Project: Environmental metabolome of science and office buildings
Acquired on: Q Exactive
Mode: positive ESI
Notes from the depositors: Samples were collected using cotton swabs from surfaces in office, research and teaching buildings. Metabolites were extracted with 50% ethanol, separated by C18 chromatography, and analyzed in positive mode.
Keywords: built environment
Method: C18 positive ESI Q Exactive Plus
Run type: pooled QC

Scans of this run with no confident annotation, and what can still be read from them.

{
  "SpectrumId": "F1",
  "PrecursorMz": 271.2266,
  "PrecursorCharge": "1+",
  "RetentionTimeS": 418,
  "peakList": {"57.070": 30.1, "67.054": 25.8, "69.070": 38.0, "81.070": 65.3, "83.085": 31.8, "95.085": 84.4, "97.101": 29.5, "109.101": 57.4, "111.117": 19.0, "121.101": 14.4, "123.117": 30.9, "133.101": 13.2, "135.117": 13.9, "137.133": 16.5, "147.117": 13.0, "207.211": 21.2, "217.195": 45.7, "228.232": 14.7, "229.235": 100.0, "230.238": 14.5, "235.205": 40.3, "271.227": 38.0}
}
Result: The ion is C16H31O3+.
Fragment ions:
  57.070 = C4H9+
  67.054 = C5H7+
  69.070 = C5H9+
  81.070 = C6H9+
  83.085 = C6H11+
  95.085 = C7H11+
  97.101 = C7H13+
  109.101 = C8H13+
  111.117 = C8H15+
  121.101 = C9H13+
  123.117 = C9H15+
  133.101 = C10H13+
  135.117 = C10H15+
  137.133 = C10H17+
  147.117 = C11H15+
  207.211 = C15H27+
  217.195 = C16H25+
  235.205 = C16H27O+
  271.227 = precursor
Structure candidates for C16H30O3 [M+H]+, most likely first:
  3-hydroxy-oxacycloheptadecan-2-one, O=C1OCCCCCCCCCCCCCCC1O (7%)
  other (93%)

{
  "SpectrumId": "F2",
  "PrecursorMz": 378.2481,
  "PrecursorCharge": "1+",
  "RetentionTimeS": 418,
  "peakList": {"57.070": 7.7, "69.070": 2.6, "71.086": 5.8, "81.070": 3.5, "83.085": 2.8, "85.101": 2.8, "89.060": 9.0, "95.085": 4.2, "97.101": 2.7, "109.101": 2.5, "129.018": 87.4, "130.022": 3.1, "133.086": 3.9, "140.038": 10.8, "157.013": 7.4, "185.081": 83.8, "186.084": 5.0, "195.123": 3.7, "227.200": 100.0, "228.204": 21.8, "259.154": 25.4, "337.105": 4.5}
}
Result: Likely Tributyl citrate, CCCCOC(=O)CC(O)(CC(=O)OCCCC)C(=O)OCCCC or a close isomer (C18H32O7, [M+NH4]+). This scan alone may not settle the call.
Fragment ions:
  57.070 = C4H9+
  71.086 = C5H11+
  89.060 = C4H9O2+
  95.085 = C7H11+
  129.018 = C5H5O4+
  157.013 = C6H5O5+
  185.081 = C9H13O4+
  227.200 = C14H27O2+
  259.154 = C13H23O5+
Structure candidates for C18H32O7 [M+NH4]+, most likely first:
  Tributyl citrate, CCCCOC(=O)CC(O)(CC(=O)OCCCC)C(=O)OCCCC (48%)
  tris(2-methylpropyl) 2-hydroxypropane-1,2,3-tricarboxylate, CC(C)COC(=O)CC(O)(CC(=O)OCC(C)C)C(=O)OCC(C)C (8%)
  CCCCOC(=O)CC(O)(CC(=O)OCC(C)C)C(=O)OCC(C)C (3%)
  other (41%)

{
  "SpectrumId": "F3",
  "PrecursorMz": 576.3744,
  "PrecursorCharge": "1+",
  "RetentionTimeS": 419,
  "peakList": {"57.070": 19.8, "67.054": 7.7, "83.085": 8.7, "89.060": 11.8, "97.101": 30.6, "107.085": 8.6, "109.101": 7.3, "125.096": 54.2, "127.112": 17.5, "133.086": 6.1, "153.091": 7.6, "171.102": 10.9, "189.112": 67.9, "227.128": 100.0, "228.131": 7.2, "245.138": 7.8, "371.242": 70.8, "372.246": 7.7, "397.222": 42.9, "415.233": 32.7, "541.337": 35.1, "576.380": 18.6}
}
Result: Best ion formula, uncertain: C29H54NO10+.
Fragment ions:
  57.070 = C4H9+
  67.054 = C5H7+
  83.085 = C6H11+
  89.060 = C4H9O2+
  97.101 = C7H13+
  107.085 = C8H11+
  109.101 = C8H13+
  125.096 = C8H13O+
  127.112 = C8H15O+
  133.086 = C6H13O3+
  153.091 = C9H13O2+
  171.102 = C9H15O3+
  189.112 = C9H17O4+
  227.128 = C12H19O4+
  245.138 = C12H21O5+
  371.242 = C20H35O6+
  415.233 = C21H35O8+
  541.337 = C29H49O9+
  576.380 = precursor

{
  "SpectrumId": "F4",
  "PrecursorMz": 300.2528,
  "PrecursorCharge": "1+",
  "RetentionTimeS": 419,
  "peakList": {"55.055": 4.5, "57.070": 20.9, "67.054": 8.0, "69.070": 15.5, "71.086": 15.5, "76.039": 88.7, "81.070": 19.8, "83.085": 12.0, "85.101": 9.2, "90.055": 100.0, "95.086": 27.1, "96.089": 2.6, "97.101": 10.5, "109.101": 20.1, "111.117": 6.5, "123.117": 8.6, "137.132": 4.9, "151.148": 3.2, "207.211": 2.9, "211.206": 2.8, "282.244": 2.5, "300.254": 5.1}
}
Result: Tentatively Gly-C15:0, CCCCCCCCCCCCCCC(=O)NCC(=O)O or a related isomer (C17H33NO3, [M+H]+). Likely class: Carboxylic acids and derivatives.
Fragment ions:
  55.055 = C4H7+
  57.070 = C4H9+
  67.054 = C5H7+
  69.070 = C5H9+
  71.086 = C5H11+
  76.039 = C2H6NO2+
  81.070 = C6H9+
  83.085 = C6H11+
  85.101 = C6H13+
  90.055 = C3H8NO2+
  95.086 = C7H11+
  97.101 = C7H13+
  109.101 = C8H13+
  111.117 = C8H15+
  123.117 = C9H15+
  137.132 = C10H17+
  300.254 = precursor

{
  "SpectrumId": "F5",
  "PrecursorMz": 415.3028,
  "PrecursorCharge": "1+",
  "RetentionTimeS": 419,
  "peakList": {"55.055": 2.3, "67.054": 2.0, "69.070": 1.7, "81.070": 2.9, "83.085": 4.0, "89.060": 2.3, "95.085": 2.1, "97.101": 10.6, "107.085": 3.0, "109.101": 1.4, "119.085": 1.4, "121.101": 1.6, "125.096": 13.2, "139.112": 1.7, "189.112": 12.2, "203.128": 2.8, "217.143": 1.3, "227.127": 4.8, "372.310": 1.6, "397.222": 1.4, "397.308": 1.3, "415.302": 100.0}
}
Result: C21H44NaO6+; most likely C21H44O6 as [M+Na]+. No structure assigned. This ion alone may not settle the call.
Fragment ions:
  55.055 = C4H7+
  67.054 = C5H7+
  69.070 = C5H9+
  81.070 = C6H9+
  83.085 = C6H11+
  95.085 = C7H11+
  97.101 = C7H13+
  107.085 = C8H11+
  109.101 = C8H13+
  119.085 = C9H11+
  121.101 = C9H13+
  125.096 = C8H13O+
  139.112 = C9H15O+
  189.112 = C9H17O4+
  203.128 = C10H19O4+
  217.143 = C11H21O4+
  415.302 = precursor

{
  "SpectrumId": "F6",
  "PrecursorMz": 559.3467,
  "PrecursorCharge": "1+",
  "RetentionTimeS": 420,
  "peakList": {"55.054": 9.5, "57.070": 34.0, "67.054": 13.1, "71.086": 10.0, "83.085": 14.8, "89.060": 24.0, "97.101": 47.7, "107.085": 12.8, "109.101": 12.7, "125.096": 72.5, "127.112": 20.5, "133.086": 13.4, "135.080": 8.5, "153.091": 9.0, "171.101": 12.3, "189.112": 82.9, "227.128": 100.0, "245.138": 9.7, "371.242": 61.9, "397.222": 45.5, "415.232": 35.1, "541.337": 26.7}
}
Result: Best ion formula, uncertain: C29H51O10+.
Fragment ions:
  55.054 = C4H7+
  57.070 = C4H9+
  67.054 = C5H7+
  71.086 = C5H11+
  83.085 = C6H11+
  89.060 = C4H9O2+
  97.101 = C7H13+
  107.085 = C8H11+
  109.101 = C8H13+
  125.096 = C8H13O+
  127.112 = C8H15O+
  133.086 = C6H13O3+
  135.080 = C9H11O+
  153.091 = C9H13O2+
  171.101 = C9H15O3+
  189.112 = C9H17O4+
  227.128 = C12H19O4+
  245.138 = C12H21O5+
  371.242 = C20H35O6+
  397.222 = C21H33O7+
  415.232 = C21H35O8+
  541.337 = C29H49O9+

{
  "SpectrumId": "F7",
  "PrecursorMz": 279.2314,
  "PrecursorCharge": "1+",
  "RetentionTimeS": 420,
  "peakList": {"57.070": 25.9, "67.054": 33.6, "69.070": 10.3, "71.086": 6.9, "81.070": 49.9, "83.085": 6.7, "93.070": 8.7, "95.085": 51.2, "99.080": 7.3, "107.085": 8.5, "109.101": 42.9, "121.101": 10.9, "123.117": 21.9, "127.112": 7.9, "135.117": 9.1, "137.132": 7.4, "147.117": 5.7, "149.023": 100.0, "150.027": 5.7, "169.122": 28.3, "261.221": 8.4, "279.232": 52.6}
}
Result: The ion is C18H31O2+. Likely class: Fatty Acyls.
Fragment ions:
  57.070 = C4H9+
  67.054 = C5H7+
  69.070 = C5H9+
  71.086 = C5H11+
  81.070 = C6H9+
  83.085 = C6H11+
  93.070 = C7H9+
  95.085 = C7H11+
  99.080 = C6H11O+
  107.085 = C8H11+
  109.101 = C8H13+
  121.101 = C9H13+
  123.117 = C9H15+
  127.112 = C8H15O+
  135.117 = C10H15+
  137.132 = C10H17+
  147.117 = C11H15+
  169.122 = C10H17O2+
  261.221 = C18H29O+
  279.232 = precursor

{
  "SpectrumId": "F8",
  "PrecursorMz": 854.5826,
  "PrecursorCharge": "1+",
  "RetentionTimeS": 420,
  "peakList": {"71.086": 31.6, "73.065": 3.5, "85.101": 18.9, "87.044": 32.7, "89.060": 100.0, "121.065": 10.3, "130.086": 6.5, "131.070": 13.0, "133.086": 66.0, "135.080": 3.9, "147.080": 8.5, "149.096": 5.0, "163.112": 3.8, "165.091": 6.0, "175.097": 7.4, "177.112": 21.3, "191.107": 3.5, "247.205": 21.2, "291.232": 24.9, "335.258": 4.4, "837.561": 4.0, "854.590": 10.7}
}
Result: Tentatively CCCCCCCCCc1ccc(OCCOCCOCCOCCOCCOCCOCCOCCOCCOCCOCCOCCOCCOCCO)cc1 or a related isomer (C43H80O15, [M+NH4]+). Likely class: Phenol ethers.
Fragment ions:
  71.086 = C5H11+
  85.101 = C6H13+
  87.044 = C4H7O2+
  89.060 = C4H9O2+
  121.065 = C8H9O+
  131.070 = C6H11O3+
  133.086 = C6H13O3+
  147.080 = C10H11O+
  149.096 = C10H13O+
  165.091 = C10H13O2+
  175.097 = C8H15O4+
  177.112 = C8H17O4+
  247.205 = C17H27O+
  291.232 = C19H31O2+
  335.258 = C21H35O3+
  854.590 = precursor
Structure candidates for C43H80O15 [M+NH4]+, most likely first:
  CCCCCCCCCc1ccc(OCCOCCOCCOCCOCCOCCOCCOCCOCCOCCOCCOCCOCCOCCO)cc1 (33%)
  CCC(C)CCC(CC)c1ccc(OCCOCCOCCOCCOCCOCCOCCOCCOCCOCCOCCOCCOCCOCCO)cc1 (6%)
  CCCCCCC(C)(C)c1ccc(OCCOCCOCCOCCOCCOCCOCCOCCOCCOCCOCCOCCOCCOCCO)cc1 (4%)
  other (57%)

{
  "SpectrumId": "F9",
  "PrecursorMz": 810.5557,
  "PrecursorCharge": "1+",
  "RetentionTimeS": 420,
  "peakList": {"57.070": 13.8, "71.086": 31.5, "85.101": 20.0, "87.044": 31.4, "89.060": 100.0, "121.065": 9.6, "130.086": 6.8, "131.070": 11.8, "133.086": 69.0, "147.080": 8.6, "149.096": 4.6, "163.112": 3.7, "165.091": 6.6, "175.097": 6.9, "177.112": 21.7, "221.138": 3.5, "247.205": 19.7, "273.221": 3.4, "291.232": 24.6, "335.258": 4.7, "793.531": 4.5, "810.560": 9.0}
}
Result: Tentatively CCCCCCCCCc1ccc(OCCOCCOCCOCCOCCOCCOCCOCCOCCOCCOCCOCCOCCO)cc1 or a related isomer (C41H76O14, [M+NH4]+).
Fragment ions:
  57.070 = C4H9+
  71.086 = C5H11+
  85.101 = C6H13+
  87.044 = C4H7O2+
  89.060 = C4H9O2+
  121.065 = C8H9O+
  131.070 = C6H11O3+
  133.086 = C6H13O3+
  147.080 = C10H11O+
  149.096 = C10H13O+
  165.091 = C10H13O2+
  175.097 = C8H15O4+
  177.112 = C8H17O4+
  247.205 = C17H27O+
  291.232 = C19H31O2+
  335.258 = C21H35O3+
  793.531 = C41H77O14+
  810.560 = precursor
Structure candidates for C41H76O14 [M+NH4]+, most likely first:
  CCCCCCCCCc1ccc(OCCOCCOCCOCCOCCOCCOCCOCCOCCOCCOCCOCCOCCO)cc1 (23%)
  CCCCCCC(C)(C)c1ccc(OCCOCCOCCOCCOCCOCCOCCOCCOCCOCCOCCOCCOCCO)cc1 (5%)
  CCC(C)CCC(CC)c1ccc(OCCOCCOCCOCCOCCOCCOCCOCCOCCOCCOCCOCCOCCO)cc1 (5%)
  CCCCCC(C)(CC)c1ccc(OCCOCCOCCOCCOCCOCCOCCOCCOCCOCCOCCOCCOCCO)cc1 (3%)
  other (64%)

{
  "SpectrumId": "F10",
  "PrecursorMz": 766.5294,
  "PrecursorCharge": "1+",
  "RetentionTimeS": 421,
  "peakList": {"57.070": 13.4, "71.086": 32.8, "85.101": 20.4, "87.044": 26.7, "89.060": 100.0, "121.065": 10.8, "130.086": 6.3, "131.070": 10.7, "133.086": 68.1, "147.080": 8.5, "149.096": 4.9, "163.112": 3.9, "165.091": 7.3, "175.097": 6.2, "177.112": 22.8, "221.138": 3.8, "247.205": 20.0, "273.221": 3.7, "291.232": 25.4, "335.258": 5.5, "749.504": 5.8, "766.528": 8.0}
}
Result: Tentatively CCCCCCCCCc1ccc(OCCOCCOCCOCCOCCOCCOCCOCCOCCOCCOCCOCCO)cc1 or a related isomer (C39H72O13, [M+NH4]+).
Fragment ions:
  57.070 = C4H9+
  71.086 = C5H11+
  85.101 = C6H13+
  87.044 = C4H7O2+
  89.060 = C4H9O2+
  121.065 = C8H9O+
  131.070 = C6H11O3+
  133.086 = C6H13O3+
  147.080 = C10H11O+
  149.096 = C10H13O+
  165.091 = C10H13O2+
  175.097 = C8H15O4+
  177.112 = C8H17O4+
  247.205 = C17H27O+
  291.232 = C19H31O2+
  335.258 = C21H35O3+
  749.504 = C39H73O13+
  766.528 = precursor
Structure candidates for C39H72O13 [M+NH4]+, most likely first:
  CCCCCCCCCc1ccc(OCCOCCOCCOCCOCCOCCOCCOCCOCCOCCOCCOCCO)cc1 (33%)
  CCCCCCC(C)(C)c1ccc(OCCOCCOCCOCCOCCOCCOCCOCCOCCOCCOCCOCCO)cc1 (4%)
  other (63%)

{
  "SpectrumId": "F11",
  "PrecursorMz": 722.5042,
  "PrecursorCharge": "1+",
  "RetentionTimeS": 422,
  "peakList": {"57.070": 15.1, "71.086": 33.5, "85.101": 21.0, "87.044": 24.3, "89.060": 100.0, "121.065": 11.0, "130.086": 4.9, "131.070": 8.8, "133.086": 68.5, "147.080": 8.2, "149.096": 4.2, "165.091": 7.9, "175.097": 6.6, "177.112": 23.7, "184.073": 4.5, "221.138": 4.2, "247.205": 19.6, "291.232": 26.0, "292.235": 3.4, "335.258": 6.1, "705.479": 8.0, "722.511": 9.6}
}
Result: Tentatively CCCCCCCCCc1ccc(OCCOCCOCCOCCOCCOCCOCCOCCOCCOCCOCCO)cc1 or a related isomer (C37H68O12, [M+NH4]+). Likely class: Phenol ethers.
Fragment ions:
  57.070 = C4H9+
  71.086 = C5H11+
  85.101 = C6H13+
  87.044 = C4H7O2+
  89.060 = C4H9O2+
  121.065 = C8H9O+
  131.070 = C6H11O3+
  133.086 = C6H13O3+
  147.080 = C10H11O+
  149.096 = C10H13O+
  165.091 = C10H13O2+
  175.097 = C8H15O4+
  177.112 = C8H17O4+
  221.138 = C10H21O5+
  247.205 = C17H27O+
  291.232 = C19H31O2+
  335.258 = C21H35O3+
  705.479 = C37H69O12+
  722.511 = precursor
Structure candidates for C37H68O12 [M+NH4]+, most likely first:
  CCCCCCCCCc1ccc(OCCOCCOCCOCCOCCOCCOCCOCCOCCOCCOCCO)cc1 (37%)
  CCCCCCC(C)(C)c1ccc(OCCOCCOCCOCCOCCOCCOCCOCCOCCOCCOCCO)cc1 (11%)
  CCC(C)CCC(CC)c1ccc(OCCOCCOCCOCCOCCOCCOCCOCCOCCOCCOCCO)cc1 (6%)
  other (46%)

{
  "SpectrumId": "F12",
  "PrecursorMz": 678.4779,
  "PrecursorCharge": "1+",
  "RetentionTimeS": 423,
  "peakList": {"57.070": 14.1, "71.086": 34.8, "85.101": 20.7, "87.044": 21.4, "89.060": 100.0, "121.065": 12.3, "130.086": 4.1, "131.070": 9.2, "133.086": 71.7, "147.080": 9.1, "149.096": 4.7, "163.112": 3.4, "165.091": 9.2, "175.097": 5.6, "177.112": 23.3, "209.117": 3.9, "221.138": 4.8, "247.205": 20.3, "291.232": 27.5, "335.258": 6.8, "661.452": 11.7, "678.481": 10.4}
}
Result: Tentatively CCCCCCCCCc1ccc(OCCOCCOCCOCCOCCOCCOCCOCCOCCOCCO)cc1 or a related isomer (C35H64O11, [M+NH4]+). Likely class: Phenol ethers.
Fragment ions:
  57.070 = C4H9+
  71.086 = C5H11+
  85.101 = C6H13+
  87.044 = C4H7O2+
  89.060 = C4H9O2+
  121.065 = C8H9O+
  131.070 = C6H11O3+
  133.086 = C6H13O3+
  147.080 = C10H11O+
  149.096 = C10H13O+
  165.091 = C10H13O2+
  175.097 = C8H15O4+
  177.112 = C8H17O4+
  221.138 = C10H21O5+
  247.205 = C17H27O+
  291.232 = C19H31O2+
  335.258 = C21H35O3+
  661.452 = C35H65O11+
  678.481 = precursor
Structure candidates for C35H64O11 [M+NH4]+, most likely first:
  CCCCCCCCCc1ccc(OCCOCCOCCOCCOCCOCCOCCOCCOCCOCCO)cc1 (18%)
  CCCCCCC(C)(C)c1ccc(OCCOCCOCCOCCOCCOCCOCCOCCOCCOCCO)cc1 (14%)
  CC(C)CC(C)CC(C)c1ccc(OCCOCCOCCOCCOCCOCCOCCOCCOCCOCCO)cc1 (6%)
  other (62%)

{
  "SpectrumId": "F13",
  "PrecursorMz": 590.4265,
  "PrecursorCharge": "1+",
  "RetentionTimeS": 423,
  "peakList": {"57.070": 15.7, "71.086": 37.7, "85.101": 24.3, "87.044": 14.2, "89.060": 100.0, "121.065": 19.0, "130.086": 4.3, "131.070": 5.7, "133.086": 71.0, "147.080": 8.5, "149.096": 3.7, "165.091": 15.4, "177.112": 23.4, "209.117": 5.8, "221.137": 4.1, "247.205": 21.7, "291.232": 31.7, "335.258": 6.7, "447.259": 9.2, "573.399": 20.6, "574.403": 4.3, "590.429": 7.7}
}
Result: Tentatively CCCCCCCCCc1ccc(OCCOCCOCCOCCOCCOCCOCCOCCO)cc1 or a related isomer (C31H56O9, [M+NH4]+). Likely class: Phenol ethers.
Fragment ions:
  57.070 = C4H9+
  71.086 = C5H11+
  85.101 = C6H13+
  87.044 = C4H7O2+
  121.065 = C8H9O+
  131.070 = C6H11O3+
  147.080 = C10H11O+
  165.091 = C10H13O2+
  209.117 = C12H17O3+
  247.205 = C17H27O+
  291.232 = C19H31O2+
  447.259 = C22H39O9+
  573.399 = C31H57O9+
  590.429 = precursor
Structure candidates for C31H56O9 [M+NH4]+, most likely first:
  CCCCCCCCCc1ccc(OCCOCCOCCOCCOCCOCCOCCOCCO)cc1 (30%)
  CCCCCCC(C)(C)c1ccc(OCCOCCOCCOCCOCCOCCOCCOCCO)cc1 (20%)
  other (50%)

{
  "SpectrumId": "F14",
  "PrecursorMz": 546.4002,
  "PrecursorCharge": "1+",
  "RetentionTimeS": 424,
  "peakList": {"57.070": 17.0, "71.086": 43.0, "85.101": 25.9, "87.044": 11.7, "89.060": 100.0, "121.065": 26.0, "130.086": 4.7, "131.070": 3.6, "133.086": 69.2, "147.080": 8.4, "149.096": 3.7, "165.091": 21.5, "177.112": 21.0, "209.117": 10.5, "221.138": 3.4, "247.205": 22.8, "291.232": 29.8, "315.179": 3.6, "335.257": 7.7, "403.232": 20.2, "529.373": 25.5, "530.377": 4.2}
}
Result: Tentatively CCCCCCCCCc1ccc(OCCOCCOCCOCCOCCOCCOCCO)cc1 or a related isomer (C29H52O8, [M+NH4]+).
Fragment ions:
  57.070 = C4H9+
  71.086 = C5H11+
  85.101 = C6H13+
  87.044 = C4H7O2+
  121.065 = C8H9O+
  147.080 = C10H11O+
  165.091 = C10H13O2+
  209.117 = C12H17O3+
  247.205 = C17H27O+
  291.232 = C19H31O2+
  403.232 = C20H35O8+
  529.373 = C29H53O8+
Structure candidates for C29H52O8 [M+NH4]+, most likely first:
  CCCCCCCCCc1ccc(OCCOCCOCCOCCOCCOCCOCCO)cc1 (22%)
  CCCCCCC(C)(C)c1ccc(OCCOCCOCCOCCOCCOCCOCCO)cc1 (18%)
  other (60%)

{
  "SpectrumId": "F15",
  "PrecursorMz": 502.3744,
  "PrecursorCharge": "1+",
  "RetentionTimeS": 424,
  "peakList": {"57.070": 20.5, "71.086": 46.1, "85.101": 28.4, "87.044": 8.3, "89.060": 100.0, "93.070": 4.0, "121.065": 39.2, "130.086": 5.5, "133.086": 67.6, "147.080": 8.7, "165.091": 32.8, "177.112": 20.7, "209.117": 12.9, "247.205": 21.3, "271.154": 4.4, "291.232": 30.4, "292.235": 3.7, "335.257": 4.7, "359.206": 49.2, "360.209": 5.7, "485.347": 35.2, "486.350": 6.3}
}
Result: Tentatively CCCCCCCCCc1ccc(OCCOCCOCCOCCOCCOCCO)cc1 or a related isomer (C27H48O7, [M+NH4]+). Likely class: Benzene and substituted derivatives.
Fragment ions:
  57.070 = C4H9+
  71.086 = C5H11+
  85.101 = C6H13+
  87.044 = C4H7O2+
  121.065 = C8H9O+
  147.080 = C10H11O+
  165.091 = C10H13O2+
  209.117 = C12H17O3+
  247.205 = C17H27O+
  271.154 = C14H23O5+
  359.206 = C18H31O7+
  485.347 = C27H49O7+
Structure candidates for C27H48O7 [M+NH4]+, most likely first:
  CCCCCCC(C)(C)c1ccc(OCCOCCOCCOCCOCCOCCO)cc1 (21%)
  CCCCCCCCCc1ccc(OCCOCCOCCOCCOCCOCCO)cc1 (14%)
  other (65%)

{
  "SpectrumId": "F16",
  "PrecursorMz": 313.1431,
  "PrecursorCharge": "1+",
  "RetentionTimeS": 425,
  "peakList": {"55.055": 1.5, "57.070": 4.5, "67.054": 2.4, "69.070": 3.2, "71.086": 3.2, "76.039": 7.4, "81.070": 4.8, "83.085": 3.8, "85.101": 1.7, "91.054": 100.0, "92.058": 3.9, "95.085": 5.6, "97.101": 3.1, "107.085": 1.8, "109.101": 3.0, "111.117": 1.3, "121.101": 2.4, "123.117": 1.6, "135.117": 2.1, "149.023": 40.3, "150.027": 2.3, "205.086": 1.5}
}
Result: Tentatively Benzyl butyl phthalate, CCCCOC(=O)c1ccccc1C(=O)OCc1ccccc1 or a related isomer (C19H20O4, [M+H]+). Likely class: Benzene and substituted derivatives.
Fragment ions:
  57.070 = C4H9+
  81.070 = C6H9+
  91.054 = C7H7+
  95.085 = C7H11+
  149.023 = C8H5O3+
Structure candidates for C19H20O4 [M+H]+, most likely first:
  Benzyl butyl phthalate, CCCCOC(=O)c1ccccc1C(=O)OCc1ccccc1 (67%)
  other (33%)

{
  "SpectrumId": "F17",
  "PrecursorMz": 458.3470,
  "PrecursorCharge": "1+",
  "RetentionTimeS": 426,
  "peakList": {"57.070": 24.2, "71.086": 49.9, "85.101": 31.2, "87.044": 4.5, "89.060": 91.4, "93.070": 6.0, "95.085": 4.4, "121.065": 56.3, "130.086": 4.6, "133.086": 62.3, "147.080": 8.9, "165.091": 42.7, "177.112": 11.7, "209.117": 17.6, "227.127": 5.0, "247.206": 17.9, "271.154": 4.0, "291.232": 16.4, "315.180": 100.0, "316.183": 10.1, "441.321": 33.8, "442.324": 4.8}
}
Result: Tentatively CCCCCCCCCc1ccc(OCCOCCOCCOCCOCCO)cc1 or a related isomer (C25H44O6, [M+NH4]+). Likely class: Benzene and substituted derivatives.
Fragment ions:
  57.070 = C4H9+
  71.086 = C5H11+
  85.101 = C6H13+
  87.044 = C4H7O2+
  93.070 = C7H9+
  95.085 = C7H11+
  121.065 = C8H9O+
  147.080 = C10H11O+
  165.091 = C10H13O2+
  209.117 = C12H17O3+
  227.127 = C12H19O4+
  247.206 = C17H27O+
  315.180 = C16H27O6+
  441.321 = C25H45O6+
Structure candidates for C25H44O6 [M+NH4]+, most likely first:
  CCCCCCC(C)(C)c1ccc(OCCOCCOCCOCCOCCO)cc1 (28%)
  CCCCCCCCCc1ccc(OCCOCCOCCOCCOCCO)cc1 (14%)
  other (58%)

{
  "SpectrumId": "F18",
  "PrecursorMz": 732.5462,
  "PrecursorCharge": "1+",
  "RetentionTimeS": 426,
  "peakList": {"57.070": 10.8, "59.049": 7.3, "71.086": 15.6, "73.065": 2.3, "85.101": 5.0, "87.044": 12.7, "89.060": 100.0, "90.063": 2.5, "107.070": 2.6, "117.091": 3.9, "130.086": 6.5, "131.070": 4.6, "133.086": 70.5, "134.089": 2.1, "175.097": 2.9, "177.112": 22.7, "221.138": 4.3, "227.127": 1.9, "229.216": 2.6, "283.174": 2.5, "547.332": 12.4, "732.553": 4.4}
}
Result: Tentatively CCCCCCCCCCCCOCCOCCOCCOCCOCCOCCOCCOCCOCCOCCOCCOCCO or a related isomer (C36H74O13, [M+NH4]+).
Fragment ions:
  57.070 = C4H9+
  59.049 = C3H7O+
  71.086 = C5H11+
  85.101 = C6H13+
  87.044 = C4H7O2+
  89.060 = C4H9O2+
  131.070 = C6H11O3+
  133.086 = C6H13O3+
  177.112 = C8H17O4+
  221.138 = C10H21O5+
  547.332 = C24H51O13+
  732.553 = precursor
Structure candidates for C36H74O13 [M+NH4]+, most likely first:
  CCCCCCCCCCCCOCCOCCOCCOCCOCCOCCOCCOCCOCCOCCOCCOCCO (51%)
  other (49%)

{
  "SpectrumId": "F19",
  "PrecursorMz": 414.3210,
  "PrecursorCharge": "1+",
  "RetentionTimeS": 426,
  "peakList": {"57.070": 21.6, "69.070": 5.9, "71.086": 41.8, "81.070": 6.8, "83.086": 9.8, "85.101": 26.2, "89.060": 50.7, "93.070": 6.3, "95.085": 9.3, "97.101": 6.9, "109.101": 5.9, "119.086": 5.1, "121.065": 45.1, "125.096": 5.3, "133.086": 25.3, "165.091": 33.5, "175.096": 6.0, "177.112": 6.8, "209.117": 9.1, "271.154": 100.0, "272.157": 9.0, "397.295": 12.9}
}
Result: Tentatively nonoxynol 4, CCCCCCCCCc1ccc(OCCOCCOCCOCCO)cc1 or a related isomer (C23H40O5, [M+NH4]+).
Fragment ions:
  57.070 = C4H9+
  69.070 = C5H9+
  71.086 = C5H11+
  81.070 = C6H9+
  83.086 = C6H11+
  85.101 = C6H13+
  93.070 = C7H9+
  95.085 = C7H11+
  97.101 = C7H13+
  109.101 = C8H13+
  119.086 = C9H11+
  121.065 = C8H9O+
  125.096 = C8H13O+
  165.091 = C10H13O2+
  175.096 = C8H15O4+
  209.117 = C12H17O3+
  271.154 = C14H23O5+
  397.295 = C23H41O5+
Structure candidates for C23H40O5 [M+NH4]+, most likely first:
  CCCCCCC(C)(C)c1ccc(OCCOCCOCCOCCO)cc1 (30%)
  nonoxynol 4, CCCCCCCCCc1ccc(OCCOCCOCCOCCO)cc1 (19%)
  other (51%)

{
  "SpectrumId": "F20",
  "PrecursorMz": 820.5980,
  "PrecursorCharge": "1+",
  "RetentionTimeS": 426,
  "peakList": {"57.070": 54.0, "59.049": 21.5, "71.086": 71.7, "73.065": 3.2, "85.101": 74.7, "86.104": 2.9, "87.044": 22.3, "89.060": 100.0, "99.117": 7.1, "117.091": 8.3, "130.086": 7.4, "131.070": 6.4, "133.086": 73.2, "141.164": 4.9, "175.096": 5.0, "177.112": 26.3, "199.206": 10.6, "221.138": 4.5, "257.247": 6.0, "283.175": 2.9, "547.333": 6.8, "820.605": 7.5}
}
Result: C40H86NO15+; most likely C40H82O15 as [M+NH4]+. No structure assigned.
Fragment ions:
  57.070 = C4H9+
  59.049 = C3H7O+
  71.086 = C5H11+
  85.101 = C6H13+
  87.044 = C4H7O2+
  89.060 = C4H9O2+
  99.117 = C7H15+
  117.091 = C6H13O2+
  131.070 = C6H11O3+
  133.086 = C6H13O3+
  141.164 = C10H21+
  175.096 = C8H15O4+
  177.112 = C8H17O4+
  199.206 = C13H27O+
  221.138 = C10H21O5+
  257.247 = C16H33O2+
  547.333 = C24H51O13+
  820.605 = precursor
Structure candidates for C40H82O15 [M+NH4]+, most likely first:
  CCCCCCCCCCCCOCCOCCOCCOCCOCCOCCOCCOCCOCCOCCOCCOCCOCCOCCO (30%)
  other (70%)

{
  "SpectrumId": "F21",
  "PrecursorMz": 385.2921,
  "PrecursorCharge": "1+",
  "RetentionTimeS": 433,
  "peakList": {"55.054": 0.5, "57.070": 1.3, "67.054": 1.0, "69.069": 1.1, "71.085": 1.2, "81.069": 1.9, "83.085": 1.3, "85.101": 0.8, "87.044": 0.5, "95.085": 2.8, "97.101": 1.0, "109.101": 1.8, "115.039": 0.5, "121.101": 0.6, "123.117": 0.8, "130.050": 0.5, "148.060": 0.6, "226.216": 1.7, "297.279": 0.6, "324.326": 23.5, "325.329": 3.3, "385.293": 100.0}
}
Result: The ion is C20H42NaO5+. This ion alone may not settle the call.

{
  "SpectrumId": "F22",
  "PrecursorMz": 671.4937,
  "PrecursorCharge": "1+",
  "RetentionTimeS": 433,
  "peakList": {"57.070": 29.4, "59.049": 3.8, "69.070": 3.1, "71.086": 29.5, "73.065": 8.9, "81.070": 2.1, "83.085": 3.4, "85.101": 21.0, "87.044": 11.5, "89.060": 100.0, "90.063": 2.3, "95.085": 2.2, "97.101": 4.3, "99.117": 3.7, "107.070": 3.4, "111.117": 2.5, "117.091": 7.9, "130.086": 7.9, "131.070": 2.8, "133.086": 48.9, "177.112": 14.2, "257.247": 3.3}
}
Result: Tentatively CCCCCCCCCCCCOCCOCCOCCOCCOCCOCCOCCOCCOCCOCCOCCO or a related isomer (C34H70O12, [M+H]+). Likely class: Organooxygen compounds.
Fragment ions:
  57.070 = C4H9+
  71.086 = C5H11+
  73.065 = C4H9O+
  85.101 = C6H13+
  87.044 = C4H7O2+
  89.060 = C4H9O2+
  97.101 = C7H13+
  117.091 = C6H13O2+
  133.086 = C6H13O3+
  177.112 = C8H17O4+
Structure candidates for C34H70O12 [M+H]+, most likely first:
  CCCCCCCCCCCCOCCOCCOCCOCCOCCOCCOCCOCCOCCOCCOCCO (51%)
  other (49%)
